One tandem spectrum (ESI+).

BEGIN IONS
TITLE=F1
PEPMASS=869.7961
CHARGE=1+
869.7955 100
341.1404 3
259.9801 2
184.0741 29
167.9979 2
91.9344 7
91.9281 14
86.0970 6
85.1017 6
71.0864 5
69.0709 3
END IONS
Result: Small ions: 86.0970 C5H12N+, 85.1017 C6H13+, 71.0864 C5H11+, 69.0709 C5H9+. tR 17.5 min.

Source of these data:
Sample origin: Homo sapiens
MS platform: Q-Exactive
Preparation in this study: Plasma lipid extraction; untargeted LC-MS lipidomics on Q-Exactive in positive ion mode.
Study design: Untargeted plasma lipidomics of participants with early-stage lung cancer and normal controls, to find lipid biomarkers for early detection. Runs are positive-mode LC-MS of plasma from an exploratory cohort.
Material: plasma
Clinical group: normal control
Method: positive mode LC-MS, Q-Exactive
Data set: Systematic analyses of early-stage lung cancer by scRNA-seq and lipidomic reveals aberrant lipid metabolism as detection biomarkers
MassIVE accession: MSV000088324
